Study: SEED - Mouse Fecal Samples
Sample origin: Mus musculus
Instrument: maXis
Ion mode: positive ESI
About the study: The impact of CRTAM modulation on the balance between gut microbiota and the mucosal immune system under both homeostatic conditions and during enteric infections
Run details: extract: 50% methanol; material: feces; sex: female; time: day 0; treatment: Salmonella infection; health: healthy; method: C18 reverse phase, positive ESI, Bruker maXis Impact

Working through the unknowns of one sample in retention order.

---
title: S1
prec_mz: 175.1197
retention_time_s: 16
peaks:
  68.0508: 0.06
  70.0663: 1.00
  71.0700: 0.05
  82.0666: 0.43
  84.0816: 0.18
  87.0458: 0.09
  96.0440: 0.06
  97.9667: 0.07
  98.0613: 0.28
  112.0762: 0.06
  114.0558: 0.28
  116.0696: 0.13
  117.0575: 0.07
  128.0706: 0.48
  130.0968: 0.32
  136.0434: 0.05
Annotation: Tentative composition C6H15N4O2+. Class: Carboxylic acids and derivatives. Confidence 0.89.
Possible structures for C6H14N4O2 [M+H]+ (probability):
- Arginine, NC(N)=NCCCC(N)C(=O)O, p=0.11
- N=NCNCCCC(N)C(=O)O (in silico), p=0.04
- other, p=0.85

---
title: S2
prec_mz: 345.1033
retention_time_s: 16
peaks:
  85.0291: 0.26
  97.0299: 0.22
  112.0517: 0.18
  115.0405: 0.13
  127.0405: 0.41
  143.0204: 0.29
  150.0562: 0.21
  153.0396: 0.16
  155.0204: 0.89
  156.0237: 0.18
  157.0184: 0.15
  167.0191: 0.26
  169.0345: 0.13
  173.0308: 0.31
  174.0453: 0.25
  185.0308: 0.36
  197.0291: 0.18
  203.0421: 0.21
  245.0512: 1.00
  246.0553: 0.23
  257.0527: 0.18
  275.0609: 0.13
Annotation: Small ions: 127.0405 C6H7O3+, 97.0299 C5H5O2+, 85.0291 C4H5O2+. Formula: undetermined. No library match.

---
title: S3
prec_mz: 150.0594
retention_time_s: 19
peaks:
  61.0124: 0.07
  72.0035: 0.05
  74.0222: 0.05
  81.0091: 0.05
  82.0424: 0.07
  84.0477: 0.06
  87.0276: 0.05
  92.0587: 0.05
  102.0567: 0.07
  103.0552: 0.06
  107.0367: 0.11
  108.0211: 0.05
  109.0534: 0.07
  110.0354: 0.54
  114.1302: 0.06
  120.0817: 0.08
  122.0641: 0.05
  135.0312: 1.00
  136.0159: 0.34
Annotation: The ion is C5H12NO2S+. A better scan would help confirm this. Much of the strong signal is not assigned to this ion.

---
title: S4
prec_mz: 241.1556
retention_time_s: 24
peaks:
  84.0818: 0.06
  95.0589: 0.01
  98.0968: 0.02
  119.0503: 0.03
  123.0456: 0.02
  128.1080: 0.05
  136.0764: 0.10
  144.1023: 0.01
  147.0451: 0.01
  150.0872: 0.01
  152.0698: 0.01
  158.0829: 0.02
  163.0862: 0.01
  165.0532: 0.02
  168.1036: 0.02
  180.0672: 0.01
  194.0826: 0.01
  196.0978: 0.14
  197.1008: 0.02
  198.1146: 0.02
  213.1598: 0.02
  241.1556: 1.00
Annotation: Neutral losses: C2H7N to 196.0978. Ion C12H21N2O3+, likely [M+H]+ of C12H20N2O3; structure open. Confidence 0.72.

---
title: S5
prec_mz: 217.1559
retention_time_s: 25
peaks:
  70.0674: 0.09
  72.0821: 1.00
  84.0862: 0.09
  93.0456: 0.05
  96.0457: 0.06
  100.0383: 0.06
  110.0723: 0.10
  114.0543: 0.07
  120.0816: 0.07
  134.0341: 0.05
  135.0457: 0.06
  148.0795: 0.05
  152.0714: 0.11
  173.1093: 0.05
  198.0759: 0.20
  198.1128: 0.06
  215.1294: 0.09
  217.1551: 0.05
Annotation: Tentative composition C10H21N2O3+. Confidence 0.55.
Possible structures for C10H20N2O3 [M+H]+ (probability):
- Valylvaline, CC(C)C(N)C(=O)NC(C(=O)O)C(C)C, p=0.32
- other, p=0.68

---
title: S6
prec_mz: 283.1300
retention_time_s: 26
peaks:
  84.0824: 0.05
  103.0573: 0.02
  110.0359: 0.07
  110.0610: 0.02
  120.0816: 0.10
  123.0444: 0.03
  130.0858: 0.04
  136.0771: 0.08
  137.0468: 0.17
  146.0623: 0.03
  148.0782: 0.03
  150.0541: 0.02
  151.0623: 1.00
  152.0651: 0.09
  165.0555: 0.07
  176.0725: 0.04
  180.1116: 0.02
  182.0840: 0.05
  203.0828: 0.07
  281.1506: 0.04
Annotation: Ion C13H19N2O5+, likely [M+H]+ of C13H18N2O5; structure open. Class: Carboxylic acids and derivatives. A better scan would help confirm this. Confidence 0.86.
Possible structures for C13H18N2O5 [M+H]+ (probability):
- Thr-Tyr, CC(O)C(N)C(=O)NC(Cc1ccc(O)cc1)C(=O)O, p=0.38
- CC(OC(=O)C(N)Cc1ccc(O)cc1)C(N)C(=O)O, p=0.03
- other, p=0.59

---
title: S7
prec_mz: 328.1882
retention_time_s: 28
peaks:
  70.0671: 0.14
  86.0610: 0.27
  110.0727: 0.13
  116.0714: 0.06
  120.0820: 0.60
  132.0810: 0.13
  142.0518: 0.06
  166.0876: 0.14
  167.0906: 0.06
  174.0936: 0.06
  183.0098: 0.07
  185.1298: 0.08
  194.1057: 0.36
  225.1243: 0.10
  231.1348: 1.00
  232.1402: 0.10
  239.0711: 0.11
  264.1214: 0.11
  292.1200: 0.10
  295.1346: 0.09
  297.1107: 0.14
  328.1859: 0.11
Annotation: Small ions: 120.0820 C8H10N+, 116.0714 C5H10NO2+, 86.0610 C4H8NO+. Possible markers: 120.0820 (phenylalanine immonium). Candidate ion formulas, none certain: C15H26N3O5+, score 0.26. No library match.

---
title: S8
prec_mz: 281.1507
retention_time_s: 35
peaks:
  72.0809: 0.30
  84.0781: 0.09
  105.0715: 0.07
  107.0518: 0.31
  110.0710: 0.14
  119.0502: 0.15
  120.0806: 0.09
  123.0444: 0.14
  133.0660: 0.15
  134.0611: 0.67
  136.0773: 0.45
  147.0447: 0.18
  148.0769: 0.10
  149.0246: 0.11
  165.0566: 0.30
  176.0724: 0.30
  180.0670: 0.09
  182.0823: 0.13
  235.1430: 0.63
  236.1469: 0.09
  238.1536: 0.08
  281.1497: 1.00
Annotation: Ion C14H21N2O4+, likely [M+H]+ of C14H20N2O4; structure open. Class: Carboxylic acids and derivatives. Confidence 0.79.
Possible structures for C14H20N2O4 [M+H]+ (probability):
- CCCNCC(=O)NC(Cc1ccc(O)cc1)C(=O)O, p=0.11
- CC(C)NCC(=O)NC(Cc1ccc(O)cc1)C(=O)O, p=0.08
- 2-(5-aminopentanoylamino)-3-(4-hydroxyphenyl)propanoic acid, NCCCCC(=O)NC(Cc1ccc(O)cc1)C(=O)O, p=0.07
- other, p=0.74

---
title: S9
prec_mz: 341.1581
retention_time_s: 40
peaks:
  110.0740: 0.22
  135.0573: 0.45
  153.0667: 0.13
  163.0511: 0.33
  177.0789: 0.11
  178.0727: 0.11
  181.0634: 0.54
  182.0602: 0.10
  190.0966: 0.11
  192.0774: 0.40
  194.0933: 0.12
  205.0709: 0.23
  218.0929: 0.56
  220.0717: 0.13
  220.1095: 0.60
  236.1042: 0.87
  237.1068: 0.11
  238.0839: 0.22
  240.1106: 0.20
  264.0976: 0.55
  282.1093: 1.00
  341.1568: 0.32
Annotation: Formula: undetermined. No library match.

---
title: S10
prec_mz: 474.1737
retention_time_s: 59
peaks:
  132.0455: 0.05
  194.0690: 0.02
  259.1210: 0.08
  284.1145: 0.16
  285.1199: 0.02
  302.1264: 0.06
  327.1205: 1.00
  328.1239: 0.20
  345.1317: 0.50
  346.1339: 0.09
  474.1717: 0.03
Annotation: Neutral losses: C5H7NO3 to 345.1317. [M+H]+ of C20H23N7O7, probably Folinic acid, Nc1nc(=O)c2c([nH]1)NCC(CNc1ccc(C(=O)NC(CCC(=O)O)C(=O)O)cc1)N2C=O. Class: Carboxylic acids and derivatives. Confidence 0.74.
Possible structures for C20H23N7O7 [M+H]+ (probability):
- Folinic acid, Nc1nc(=O)c2c([nH]1)NCC(CNc1ccc(C(=O)NC(CCC(=O)O)C(=O)O)cc1)N2C=O, p=0.74
- CN1C(=O)c2nc(N)nc(=O)n2CC1CNc1ccc(C(=O)NC(CCC(=O)O)C(=O)O)cc1, p=0.05
- 10-Formyltetrahydrofolate, Nc1nc2c(c(=O)[nH]1)NC(CN(C=O)c1ccc(C(=O)NC(CCC(=O)O)C(=O)O)cc1)CN2, p=0.03
- other, p=0.18

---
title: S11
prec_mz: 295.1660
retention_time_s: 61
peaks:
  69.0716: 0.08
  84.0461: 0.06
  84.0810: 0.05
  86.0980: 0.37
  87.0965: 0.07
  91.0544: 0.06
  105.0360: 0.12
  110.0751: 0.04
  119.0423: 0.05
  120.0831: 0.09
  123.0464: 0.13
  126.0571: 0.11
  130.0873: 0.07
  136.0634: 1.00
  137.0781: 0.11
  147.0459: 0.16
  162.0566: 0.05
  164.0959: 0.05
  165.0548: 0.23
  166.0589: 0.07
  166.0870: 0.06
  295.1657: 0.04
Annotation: Tentatively H-Leu-Tyr-OH, CC(C)CC(N)C(=O)NC(Cc1ccc(O)cc1)C(=O)O or a related isomer (C15H22N2O4, [M+H]+). Class: Carboxylic acids and derivatives. Confidence 0.65.
Possible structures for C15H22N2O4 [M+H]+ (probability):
- H-Leu-Tyr-OH, CC(C)CC(N)C(=O)NC(Cc1ccc(O)cc1)C(=O)O, p=0.10
- Ile-Tyr, CCC(C)C(N)C(=O)NC(Cc1ccc(O)cc1)C(=O)O, p=0.04
- other, p=0.86

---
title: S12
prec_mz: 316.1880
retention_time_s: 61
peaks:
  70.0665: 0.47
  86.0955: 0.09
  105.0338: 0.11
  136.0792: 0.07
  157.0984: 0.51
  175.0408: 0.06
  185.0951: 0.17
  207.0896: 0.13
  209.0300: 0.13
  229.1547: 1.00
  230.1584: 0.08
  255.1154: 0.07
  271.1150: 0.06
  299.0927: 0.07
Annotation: Ion C14H26N3O5+, likely [M+H]+ of C14H25N3O5; structure open. Confidence 0.97.
Possible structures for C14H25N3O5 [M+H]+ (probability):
- Ser-Pro-Ile, CCC(C)C(NC(=O)C1CCCN1C(=O)C(N)CO)C(=O)O, p=0.25
- Ser-Pro-Leu, CC(C)CC(NC(=O)C1CCCN1C(=O)C(N)CO)C(=O)O, p=0.07
- other, p=0.68

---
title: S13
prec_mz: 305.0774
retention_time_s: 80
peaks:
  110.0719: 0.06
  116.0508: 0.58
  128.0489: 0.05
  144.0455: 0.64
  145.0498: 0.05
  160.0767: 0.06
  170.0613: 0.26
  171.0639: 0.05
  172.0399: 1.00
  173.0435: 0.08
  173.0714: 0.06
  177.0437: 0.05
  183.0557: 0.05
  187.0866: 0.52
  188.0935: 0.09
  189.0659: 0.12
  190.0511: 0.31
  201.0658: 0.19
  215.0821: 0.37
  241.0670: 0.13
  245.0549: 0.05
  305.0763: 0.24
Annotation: Tentatively 2-(2-oxo-1,2-dihydroquinoline-4-carboxamido)succinic acid, O=C(O)CC(NC(=O)c1cc(O)nc2ccccc12)C(=O)O or a related isomer (C14H12N2O6, [M+H]+). Class: Carboxylic acids and derivatives. Confidence 0.50.
Possible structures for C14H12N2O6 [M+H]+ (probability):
- 2-(2-oxo-1,2-dihydroquinoline-4-carboxamido)succinic acid, O=C(O)CC(NC(=O)c1cc(O)nc2ccccc12)C(=O)O, p=0.30
- other, p=0.70

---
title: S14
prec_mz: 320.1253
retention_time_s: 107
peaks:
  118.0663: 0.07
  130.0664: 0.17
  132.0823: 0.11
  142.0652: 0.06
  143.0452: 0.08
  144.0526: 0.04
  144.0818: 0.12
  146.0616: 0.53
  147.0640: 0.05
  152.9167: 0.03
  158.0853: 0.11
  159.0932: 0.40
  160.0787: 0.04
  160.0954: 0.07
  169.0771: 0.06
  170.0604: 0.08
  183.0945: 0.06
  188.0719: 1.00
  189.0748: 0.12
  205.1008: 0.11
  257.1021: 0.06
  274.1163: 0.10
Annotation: Tentatively aspartyltryptophan, NC(CC(=O)O)C(=O)NC(Cc1c[nH]c2ccccc12)C(=O)O or a related isomer (C15H17N3O5, [M+H]+). Class: Carboxylic acids and derivatives. Confidence 0.62.
Possible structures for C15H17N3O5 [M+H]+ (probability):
- aspartyltryptophan, NC(CC(=O)O)C(=O)NC(Cc1c[nH]c2ccccc12)C(=O)O, p=0.62
- NC(CC(=O)NC(Cc1c[nH]c2ccccc12)C(=O)O)C(=O)O, p=0.04
- other, p=0.34

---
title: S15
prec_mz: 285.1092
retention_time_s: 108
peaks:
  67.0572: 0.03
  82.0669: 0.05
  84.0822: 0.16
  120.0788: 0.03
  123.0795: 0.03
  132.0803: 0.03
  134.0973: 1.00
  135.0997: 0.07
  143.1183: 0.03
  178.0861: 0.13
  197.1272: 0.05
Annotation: Small ions: 84.0822 C5H10N+. Possible markers: 84.0822 (lysine or pipecolate immonium). Candidate ion formulas, none certain: C12H17N2O6+, score 0.62. If right, neutral C12H16N2O6, [M+H]+. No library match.

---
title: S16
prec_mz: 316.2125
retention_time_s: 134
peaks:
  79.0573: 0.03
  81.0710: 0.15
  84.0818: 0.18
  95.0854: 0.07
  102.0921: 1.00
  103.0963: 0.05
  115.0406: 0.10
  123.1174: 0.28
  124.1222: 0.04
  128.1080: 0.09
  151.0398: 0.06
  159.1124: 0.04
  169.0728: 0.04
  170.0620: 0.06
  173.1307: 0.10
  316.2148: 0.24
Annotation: Ion C16H30NO5+, likely [M+H]+ of C16H29NO5; structure open. Class: Fatty Acyls. Confidence 0.89.
Possible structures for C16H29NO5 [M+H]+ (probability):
- COC(=O)CCC(=O)OCCN1C(C)(C)CC(O)CC1(C)C, p=0.11
- CC1(C)CC(OC(=O)CCCC(=O)O)CC(C)(C)N1CCO (in silico), p=0.03
- COC(=O)CCC(=O)OC1CC(C)(C)N(CCO)C(C)(C)C1 (in silico), p=0.03
- other, p=0.83

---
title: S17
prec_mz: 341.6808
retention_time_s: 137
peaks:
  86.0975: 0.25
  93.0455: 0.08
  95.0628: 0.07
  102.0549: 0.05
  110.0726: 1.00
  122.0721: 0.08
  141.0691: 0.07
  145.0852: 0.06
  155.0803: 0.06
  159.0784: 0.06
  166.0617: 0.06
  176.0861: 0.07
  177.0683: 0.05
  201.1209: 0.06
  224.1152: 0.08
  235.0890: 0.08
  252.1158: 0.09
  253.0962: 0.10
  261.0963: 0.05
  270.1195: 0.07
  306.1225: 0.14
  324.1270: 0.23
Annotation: Small ions: 102.0549 C4H8NO2+, 86.0975 C5H12N+. Possible markers: 86.0975 (leucine or isoleucine immonium). Formula: undetermined. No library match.

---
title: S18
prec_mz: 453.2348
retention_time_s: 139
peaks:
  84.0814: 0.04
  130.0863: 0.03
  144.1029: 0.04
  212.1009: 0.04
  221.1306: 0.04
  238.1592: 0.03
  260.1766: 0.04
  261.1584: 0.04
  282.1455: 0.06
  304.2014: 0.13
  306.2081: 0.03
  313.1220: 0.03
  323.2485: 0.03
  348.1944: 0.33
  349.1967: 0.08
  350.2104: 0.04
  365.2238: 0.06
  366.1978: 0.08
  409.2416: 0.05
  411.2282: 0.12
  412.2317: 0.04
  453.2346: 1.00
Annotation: Tentative composition C21H33N4O7+. A better scan would help confirm this. Confidence 0.72.

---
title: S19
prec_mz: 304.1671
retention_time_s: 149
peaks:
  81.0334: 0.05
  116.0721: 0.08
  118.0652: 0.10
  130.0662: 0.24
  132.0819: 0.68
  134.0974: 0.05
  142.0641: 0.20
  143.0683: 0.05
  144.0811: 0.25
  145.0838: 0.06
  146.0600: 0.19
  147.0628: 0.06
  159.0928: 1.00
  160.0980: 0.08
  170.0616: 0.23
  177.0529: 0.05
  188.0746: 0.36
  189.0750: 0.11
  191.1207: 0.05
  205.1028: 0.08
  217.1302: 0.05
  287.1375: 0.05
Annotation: Tentatively Val-trp, CC(C)C(N)C(=O)NC(Cc1c[nH]c2ccccc12)C(=O)O or a related isomer (C16H21N3O3, [M+H]+). Class: Carboxylic acids and derivatives. Confidence 0.59.
Possible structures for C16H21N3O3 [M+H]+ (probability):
- Val-trp, CC(C)C(N)C(=O)NC(Cc1c[nH]c2ccccc12)C(=O)O, p=0.59
- 2-(2-aminopentanoylamino)-3-(1H-indol-3-yl)propanoic acid, CCCC(N)C(=O)NC(Cc1c[nH]c2ccccc12)C(=O)O, p=0.07
- tryptophylvaline, CC(C)C(NC(=O)C(N)Cc1c[nH]c2ccccc12)C(=O)O, p=0.04
- other, p=0.30

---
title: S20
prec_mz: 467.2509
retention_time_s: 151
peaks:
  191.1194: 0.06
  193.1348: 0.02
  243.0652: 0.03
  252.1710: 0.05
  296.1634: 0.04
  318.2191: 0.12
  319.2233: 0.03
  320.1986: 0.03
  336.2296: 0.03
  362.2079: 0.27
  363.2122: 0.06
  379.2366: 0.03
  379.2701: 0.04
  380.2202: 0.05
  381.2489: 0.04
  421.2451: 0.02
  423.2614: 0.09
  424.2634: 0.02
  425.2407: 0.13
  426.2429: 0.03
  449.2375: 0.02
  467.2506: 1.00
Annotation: Neutral losses: C2H2O to 425.2407, CO2 to 423.2614. Tentative composition C22H35N4O7+. Confidence 0.58.
Possible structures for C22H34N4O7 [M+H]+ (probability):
- CC(=O)NC(CCCCN=c1ccn(CCCCC(NC(C)=O)C(=O)O)c(C)c1O)C(=O)O, p=0.23
- other, p=0.77

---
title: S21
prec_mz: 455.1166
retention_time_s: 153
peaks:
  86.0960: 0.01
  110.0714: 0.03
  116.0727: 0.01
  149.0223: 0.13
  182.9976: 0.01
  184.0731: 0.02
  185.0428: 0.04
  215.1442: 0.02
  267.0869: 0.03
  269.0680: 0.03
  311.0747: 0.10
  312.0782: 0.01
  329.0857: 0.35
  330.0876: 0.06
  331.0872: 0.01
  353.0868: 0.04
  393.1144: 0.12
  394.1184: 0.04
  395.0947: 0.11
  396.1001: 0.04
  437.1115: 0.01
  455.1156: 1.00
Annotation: Neutral losses: C2H4O2 to 395.0947. Likely Licoagroside B, Cc1occc(=O)c1OC1OC(COC(=O)CC(C)(O)CC(=O)O)C(O)C(O)C1O or a close isomer (C18H24O12, [M+Na]+). Class: Saccharolipids. Confidence 0.70.
Possible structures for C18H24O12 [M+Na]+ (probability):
- Licoagroside B, Cc1occc(=O)c1OC1OC(COC(=O)CC(C)(O)CC(=O)O)C(O)C(O)C1O, p=0.70
- other, p=0.30

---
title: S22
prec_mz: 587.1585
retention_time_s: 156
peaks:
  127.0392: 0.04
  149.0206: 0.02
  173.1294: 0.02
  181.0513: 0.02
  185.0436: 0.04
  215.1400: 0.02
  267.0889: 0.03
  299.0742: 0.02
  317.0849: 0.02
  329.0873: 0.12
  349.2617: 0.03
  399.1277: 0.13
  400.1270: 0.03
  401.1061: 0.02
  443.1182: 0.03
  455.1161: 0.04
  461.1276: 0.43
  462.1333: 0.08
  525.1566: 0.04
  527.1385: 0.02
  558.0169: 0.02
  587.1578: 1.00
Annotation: Tentatively Cc1occc(=O)c1OC1OC(COC(=O)CC(C)(O)CC(=O)O)C(O)C(O)C1OC1OCC(O)(CO)C1O or a related isomer (C23H32O16, [M+Na]+). Class: Saccharolipids. Confidence 0.66.
Possible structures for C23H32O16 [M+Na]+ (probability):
- Cc1occc(=O)c1OC1OC(COC(=O)CC(C)(O)CC(=O)O)C(O)C(O)C1OC1OCC(O)(CO)C1O, p=0.66
- other, p=0.34
